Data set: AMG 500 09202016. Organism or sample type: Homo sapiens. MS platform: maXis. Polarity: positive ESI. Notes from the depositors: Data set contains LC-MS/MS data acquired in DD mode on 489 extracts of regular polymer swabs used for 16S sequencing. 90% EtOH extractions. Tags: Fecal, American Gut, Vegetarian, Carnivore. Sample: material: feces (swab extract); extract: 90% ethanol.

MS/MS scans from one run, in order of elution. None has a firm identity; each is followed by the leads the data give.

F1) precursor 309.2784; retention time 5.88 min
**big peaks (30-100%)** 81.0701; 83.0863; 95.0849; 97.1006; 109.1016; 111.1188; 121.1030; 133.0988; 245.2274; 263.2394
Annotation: Likely the lipid FA 18:2 ethyl ester (C20H36O2, [M+H]+). Confidence 0.87.
Fragment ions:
  81.0701 C6H9+
  83.0863 C6H11+
  95.0849 C7H11+
  97.1006 C7H13+
  109.1016 C8H13+
  245.2274 C18H29+ (loss of C2H8O2)

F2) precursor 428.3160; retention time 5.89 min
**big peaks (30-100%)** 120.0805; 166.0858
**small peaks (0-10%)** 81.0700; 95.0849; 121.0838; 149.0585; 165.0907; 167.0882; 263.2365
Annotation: C27H42NO3+; most likely C27H41NO3 as [M+H]+. No structure assigned. Confidence 1.00.
Fragment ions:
  120.0805 C8H10N+
  166.0858 C9H12NO2+

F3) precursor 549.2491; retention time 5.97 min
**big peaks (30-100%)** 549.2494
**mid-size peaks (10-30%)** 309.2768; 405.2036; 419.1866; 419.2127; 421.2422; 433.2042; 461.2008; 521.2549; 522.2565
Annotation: Neutral losses: CO to 521.2549.

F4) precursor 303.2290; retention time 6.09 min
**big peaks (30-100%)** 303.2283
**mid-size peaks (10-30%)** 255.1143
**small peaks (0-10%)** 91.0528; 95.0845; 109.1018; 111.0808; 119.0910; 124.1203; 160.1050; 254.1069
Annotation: Composition C18H32NaO2+; not identified further. Another ion of the same compound would help confirm this.

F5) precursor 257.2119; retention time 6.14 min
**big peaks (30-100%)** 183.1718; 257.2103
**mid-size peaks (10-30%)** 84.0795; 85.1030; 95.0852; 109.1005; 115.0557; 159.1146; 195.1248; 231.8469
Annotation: Small ions: 109.1005 C8H13+, 95.0852 C7H11+.

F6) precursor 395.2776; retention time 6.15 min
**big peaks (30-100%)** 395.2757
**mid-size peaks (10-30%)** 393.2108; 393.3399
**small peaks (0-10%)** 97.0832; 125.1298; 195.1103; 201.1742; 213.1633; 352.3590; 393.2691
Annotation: Ion formula probably C21H40NaO5+. Another ion of the same compound would help confirm this.

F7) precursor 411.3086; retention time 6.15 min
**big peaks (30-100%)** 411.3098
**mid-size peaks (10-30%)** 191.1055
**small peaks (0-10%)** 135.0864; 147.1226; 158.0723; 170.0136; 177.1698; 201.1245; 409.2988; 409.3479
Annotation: Small ions: 147.1226 C5H15N4O+.

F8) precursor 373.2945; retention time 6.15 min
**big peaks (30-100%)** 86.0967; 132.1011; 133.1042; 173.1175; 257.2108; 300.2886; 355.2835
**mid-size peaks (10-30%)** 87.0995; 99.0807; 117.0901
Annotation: Neutral losses: H2O to 355.2835. Small ions: 173.1175 C9H17O3+, 99.0807 C6H11O+, 86.0967 C5H12N+. Possible markers: 86.0967 (leucine or isoleucine immonium).

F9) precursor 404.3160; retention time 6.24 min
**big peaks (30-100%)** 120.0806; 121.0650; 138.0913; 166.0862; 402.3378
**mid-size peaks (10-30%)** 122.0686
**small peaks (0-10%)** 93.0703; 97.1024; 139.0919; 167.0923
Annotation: [M+H]+ of C25H41NO3; a weak lead is Phe-C16:0, CCCCCCCCCCCCCCCC(=O)NC(Cc1ccccc1)C(=O)O or something close to it. Likely class: Carboxylic acids and derivatives. A better scan would help confirm this. Confidence 0.56.
Possible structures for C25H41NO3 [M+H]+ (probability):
  Phe-C16:0, CCCCCCCCCCCCCCCC(=O)NC(Cc1ccccc1)C(=O)O: 56%
  PABA-C18:0, CCCCCCCCCCCCCCCCCC(=O)Nc1ccc(C(=O)O)cc1: 12%
  something else: 32%
Fragment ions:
  93.0703 C7H9+
  120.0806 C8H10N+
  121.0650 C8H9O+
  138.0913 C8H12NO+
  166.0862 C9H12NO2+

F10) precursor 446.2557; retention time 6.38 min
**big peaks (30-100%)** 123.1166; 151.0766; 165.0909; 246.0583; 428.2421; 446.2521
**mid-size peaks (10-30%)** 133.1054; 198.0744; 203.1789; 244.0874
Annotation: Small ions: 123.1166 C9H15+.

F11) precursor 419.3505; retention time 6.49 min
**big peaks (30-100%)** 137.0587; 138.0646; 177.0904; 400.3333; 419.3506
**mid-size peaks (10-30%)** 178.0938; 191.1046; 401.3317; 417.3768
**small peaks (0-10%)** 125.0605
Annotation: Ion formula probably C27H47O3+. Confidence 0.78.
Possible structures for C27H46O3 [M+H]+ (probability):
  Cc1cc(O)cc2c1OC(C)(CCCC(C)CCCC(C)CCCC(C)CO)CC2: 14%
  something else: 86%
Fragment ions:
  125.0605 C7H9O2+
  137.0587 C8H9O2+
  177.0904 C11H13O2+
  400.3333 C27H44O2+•
  419.3506 C27H47O3+ (precursor)

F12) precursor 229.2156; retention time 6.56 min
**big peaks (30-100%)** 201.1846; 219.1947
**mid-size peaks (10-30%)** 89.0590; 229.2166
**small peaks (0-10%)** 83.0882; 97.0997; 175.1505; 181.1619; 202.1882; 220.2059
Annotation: Ion formula probably C14H29O2+. This spectrum alone may not be enough to confirm it. Confidence 0.77.
Possible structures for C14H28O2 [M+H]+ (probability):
  Ethyl dodecanoate, CCCCCCCCCCCC(=O)OCC: 47%
  something else: 53%
Fragment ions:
  201.1846 C12H25O2+ (loss of C2H4)
  229.2166 C14H29O2+ (precursor)

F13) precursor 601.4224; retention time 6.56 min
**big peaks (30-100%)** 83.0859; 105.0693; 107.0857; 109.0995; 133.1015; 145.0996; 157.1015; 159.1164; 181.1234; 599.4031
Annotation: Composition C40H57O4+; not identified further. Confidence 1.00.
Fragment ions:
  83.0859 C6H11+
  105.0693 C8H9+
  107.0857 C8H11+
  133.1015 C10H13+
  157.1015 C12H13+
  159.1164 C12H15+

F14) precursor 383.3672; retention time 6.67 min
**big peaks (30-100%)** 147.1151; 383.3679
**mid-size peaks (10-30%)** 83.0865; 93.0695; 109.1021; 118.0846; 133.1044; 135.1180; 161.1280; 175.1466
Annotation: Small ions: 93.0695 C7H9+.

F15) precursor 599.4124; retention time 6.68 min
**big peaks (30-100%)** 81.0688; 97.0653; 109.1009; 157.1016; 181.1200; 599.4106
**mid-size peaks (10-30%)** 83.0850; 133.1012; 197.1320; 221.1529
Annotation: Small ions: 157.1016 C12H13+, 133.1012 C10H13+, 109.1009 C8H13+, 97.0653 C6H9O+, 83.0850 C6H11+.

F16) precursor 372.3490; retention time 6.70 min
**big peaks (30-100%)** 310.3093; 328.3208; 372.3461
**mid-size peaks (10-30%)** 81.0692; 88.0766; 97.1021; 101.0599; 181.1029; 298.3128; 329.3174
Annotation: Ion formula probably C22H46NO3+. A better scan would help confirm this. Confidence 0.89.
Fragment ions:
  81.0692 C6H9+
  88.0766 C4H10NO+
  101.0599 C5H9O2+
  310.3093 C20H40NO+ (loss of C2H6O2)
  328.3208 C20H42NO2+ (loss of C2H4O)
  372.3461 C22H46NO3+ (precursor)

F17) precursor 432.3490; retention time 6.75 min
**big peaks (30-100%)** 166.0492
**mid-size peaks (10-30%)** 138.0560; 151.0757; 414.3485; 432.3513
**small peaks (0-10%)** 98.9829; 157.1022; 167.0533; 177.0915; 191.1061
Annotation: C27H46NO3+; most likely C27H45NO3 as [M+H]+. No structure assigned. A better scan would help confirm this. Confidence 0.89.
Possible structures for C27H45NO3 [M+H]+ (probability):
  Cc1cc(O)c(N=O)c2c1OC(C)(CCCC(C)CCCC(C)CCCC(C)C)CC2: 9%
  N-Stearoyl phenylalanine, CCCCCCCCCCCCCCCCCC(=O)NC(Cc1ccccc1)C(=O)O: 3%
  something else: 88%
Fragment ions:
  151.0757 C9H11O2+
  166.0492 C8H8NO3+
  191.1061 C12H15O2+
  432.3513 C27H46NO3+ (precursor)

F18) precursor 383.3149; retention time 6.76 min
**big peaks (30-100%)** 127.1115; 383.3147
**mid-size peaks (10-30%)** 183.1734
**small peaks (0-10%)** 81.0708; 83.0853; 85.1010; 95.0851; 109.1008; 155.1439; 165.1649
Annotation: Ion formula probably C23H43O4+.
Fragment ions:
  81.0708 C6H9+
  83.0853 C6H11+
  85.1010 C6H13+
  95.0851 C7H11+
  109.1008 C8H13+
  127.1115 C8H15O+
  183.1734 C12H23O+
  383.3147 C23H43O4+ (precursor)

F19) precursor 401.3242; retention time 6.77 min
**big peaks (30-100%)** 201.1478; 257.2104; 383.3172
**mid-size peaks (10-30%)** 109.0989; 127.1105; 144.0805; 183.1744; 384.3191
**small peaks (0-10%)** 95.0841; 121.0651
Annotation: C23H45O5+; most likely C23H44O5 as [M+H]+. No structure assigned. Likely class: Glycerolipids. Confidence 0.95.
Fragment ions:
  121.0651 C8H9O+
  127.1105 C8H15O+
  183.1744 C12H23O+
  201.1478 C11H21O3+
  257.2104 C15H29O3+ (loss of C8H16O2)
  383.3172 C23H43O4+ (loss of H2O)

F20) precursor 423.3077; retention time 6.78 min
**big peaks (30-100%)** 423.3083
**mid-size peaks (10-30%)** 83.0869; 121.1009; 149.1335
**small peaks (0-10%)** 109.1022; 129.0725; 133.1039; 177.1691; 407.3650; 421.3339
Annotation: Composition C23H44NaO5+; not identified further. Another ion of the same compound would help confirm this.

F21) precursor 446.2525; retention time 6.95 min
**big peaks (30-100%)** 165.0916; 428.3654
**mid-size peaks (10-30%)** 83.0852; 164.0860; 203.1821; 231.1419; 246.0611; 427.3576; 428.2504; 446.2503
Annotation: Ion formula probably C25H36NO6+. Much of the strong signal is not assigned to this ion.

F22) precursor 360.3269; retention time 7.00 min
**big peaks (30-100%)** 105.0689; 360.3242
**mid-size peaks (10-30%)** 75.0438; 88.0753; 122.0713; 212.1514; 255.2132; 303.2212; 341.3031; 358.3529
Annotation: [M+H]+ of C24H41NO; a weak lead is C16 0 N-Acyl 2-phenylethylamine, CCCCCCCCCCCCCCCC(=O)NCCc1ccccc1 or something close to it.

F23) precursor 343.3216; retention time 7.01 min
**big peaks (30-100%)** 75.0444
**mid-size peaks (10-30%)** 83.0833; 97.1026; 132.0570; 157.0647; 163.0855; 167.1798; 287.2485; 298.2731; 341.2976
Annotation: C21H43O3+; most likely C21H42O3 as [M+H]+. No structure assigned.

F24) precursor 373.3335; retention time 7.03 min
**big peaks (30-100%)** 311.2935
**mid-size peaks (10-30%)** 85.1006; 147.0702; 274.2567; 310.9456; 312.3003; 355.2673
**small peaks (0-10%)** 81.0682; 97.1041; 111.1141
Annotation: [M+H]+ of C22H44O4; a weak lead is 2-(2-hydroxyethoxy)ethyl octadecanoate, CCCCCCCCCCCCCCCCCC(=O)OCCOCCO or something close to it. A better scan would help confirm this. Confidence 0.67.
Possible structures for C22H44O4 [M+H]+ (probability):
  2-(2-hydroxyethoxy)ethyl octadecanoate, CCCCCCCCCCCCCCCCCC(=O)OCCOCCO: 67%
  2-(2-hydroxyethoxy)ethyl 16-methylheptadecanoate, CC(C)CCCCCCCCCCCCCCC(=O)OCCOCCO: 3%
  something else: 30%
Fragment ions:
  85.1006 C6H13+
  311.2935 C20H39O2+ (loss of C2H6O2)

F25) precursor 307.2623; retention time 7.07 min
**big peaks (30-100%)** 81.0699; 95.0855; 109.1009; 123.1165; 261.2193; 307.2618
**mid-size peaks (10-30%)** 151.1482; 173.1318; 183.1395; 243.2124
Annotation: C20H35O2+; most likely C20H34O2 as [M+H]+. No structure assigned. Likely class: Fatty Acyls. Confidence 0.90.
Fragment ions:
  81.0699 C6H9+
  95.0855 C7H11+
  109.1009 C8H13+ (loss of C12H22O2)
  123.1165 C9H15+ (loss of C11H20O2)
  151.1482 C11H19+ (loss of C9H16O2)
  261.2193 C18H29O+ (loss of C2H6O)
  307.2618 C20H35O2+ (precursor)

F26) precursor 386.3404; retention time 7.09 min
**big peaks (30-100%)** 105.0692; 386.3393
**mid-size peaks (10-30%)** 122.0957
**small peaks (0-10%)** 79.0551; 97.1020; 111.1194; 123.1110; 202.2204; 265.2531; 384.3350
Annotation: C26H44NO+; most likely C26H43NO as [M+H]+. No structure assigned. Likely class: Fatty Acyls. Confidence 0.82.
Fragment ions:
  79.0551 C6H7+
  97.1020 C7H13+
  105.0692 C8H9+
  122.0957 C8H12N+
  265.2531 C18H33O+ (loss of C8H11N)

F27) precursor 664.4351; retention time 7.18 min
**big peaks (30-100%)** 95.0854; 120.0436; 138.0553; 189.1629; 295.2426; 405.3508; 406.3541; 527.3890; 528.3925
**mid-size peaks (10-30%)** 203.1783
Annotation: [M+H]+ of C44H57NO4; a weak lead is Zucchini factor B, CC1(COC(=O)c2ccccc2)CCC2(C)CCC3(C)C4=CCC5C(C)(CCC(OC(=O)c6ccc(N)cc6)C5(C)C)C4=CCC3(C)C2C1 or something close to it. Confidence 0.52.
Possible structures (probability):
  Zucchini factor B, CC1(COC(=O)c2ccccc2)CCC2(C)CCC3(C)C4=CCC5C(C)(CCC(OC(=O)c6ccc(N)cc6)C5(C)C)C4=CCC3(C)C2C1 as [M+H]+: 31%
  7-Epizucchini factor A, CC1(COC(=O)c2ccccc2)CCC2(C)CCC3(C)C4=C(CCC3(C)C2C1)C1(C)CCC(OC(=O)c2ccc(N)cc2)C(C)(C)C1CC4O as [M+H-H2O]+: 5%
  something else: 64%
Fragment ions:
  95.0854 C7H11+
  120.0436 C7H6NO+
  138.0553 C7H8NO2+
  189.1629 C14H21+
  203.1783 C15H23+
  295.2426 C22H31+
  405.3508 C30H45+
  527.3890 C37H51O2+ (loss of C7H7NO2)

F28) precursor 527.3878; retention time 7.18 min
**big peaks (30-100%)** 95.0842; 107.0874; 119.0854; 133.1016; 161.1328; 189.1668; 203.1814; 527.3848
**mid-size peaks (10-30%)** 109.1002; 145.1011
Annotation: Small ions: 161.1328 C12H17+, 145.1011 C11H13+, 133.1016 C10H13+, 119.0854 C9H11+.

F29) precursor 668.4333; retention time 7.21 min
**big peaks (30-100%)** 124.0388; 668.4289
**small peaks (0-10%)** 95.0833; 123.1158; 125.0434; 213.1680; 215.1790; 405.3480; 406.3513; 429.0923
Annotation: No confident match or formula.

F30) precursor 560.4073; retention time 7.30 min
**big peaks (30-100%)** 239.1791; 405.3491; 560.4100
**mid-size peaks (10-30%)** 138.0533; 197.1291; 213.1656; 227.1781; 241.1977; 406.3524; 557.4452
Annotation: Unassigned.

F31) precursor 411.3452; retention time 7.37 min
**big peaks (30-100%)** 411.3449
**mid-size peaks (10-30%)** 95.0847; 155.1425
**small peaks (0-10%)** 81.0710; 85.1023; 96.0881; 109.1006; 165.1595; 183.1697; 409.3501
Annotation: Ion formula probably C25H47O4+.

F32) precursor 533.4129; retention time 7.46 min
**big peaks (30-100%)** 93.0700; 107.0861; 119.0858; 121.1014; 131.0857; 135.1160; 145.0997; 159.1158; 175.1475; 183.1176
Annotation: Formula candidates: C40H53+ 0.61. If C40H53+: fragment formulas: 183.1176 C14H15+, 175.1475 C13H19+, 159.1158 C12H15+, 145.0997 C11H13+, 135.1160 C10H15+, 131.0857 C10H11+, 121.1014 C9H13+, 119.0858 C9H11+, 107.0861 C8H11+, 93.0700 C7H9+.

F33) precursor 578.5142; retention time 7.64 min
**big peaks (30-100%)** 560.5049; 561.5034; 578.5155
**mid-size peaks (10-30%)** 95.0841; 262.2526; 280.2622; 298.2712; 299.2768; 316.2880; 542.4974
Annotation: C36H68NO4+; most likely C36H67NO4 as [M+H]+. No structure assigned. A better scan would help confirm this. Confidence 0.92.
Fragment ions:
  262.2526 C18H32N+
  280.2622 C18H34NO+
  298.2712 C18H36NO2+
  560.5049 C36H66NO3+ (loss of H2O)
  578.5155 C36H68NO4+ (precursor)

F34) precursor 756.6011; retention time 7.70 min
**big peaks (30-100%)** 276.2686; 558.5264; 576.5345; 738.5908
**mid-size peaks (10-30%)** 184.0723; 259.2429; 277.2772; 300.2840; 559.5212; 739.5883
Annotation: C43H82NO9+; most likely C43H81NO9 as [M+H]+. No structure assigned. Likely class: Sphingolipids. Confidence 0.74.
Fragment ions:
  184.0723 C9H12O4+•
  259.2429 C19H31+
  276.2686 C19H34N+
  558.5264 C37H68NO2+ (loss of C6H14O7)
  559.5212 C41H67+ (loss of C2H15NO9)
  576.5345 C37H70NO3+ (loss of C6H12O6)
  738.5908 C43H80NO8+ (loss of H2O)
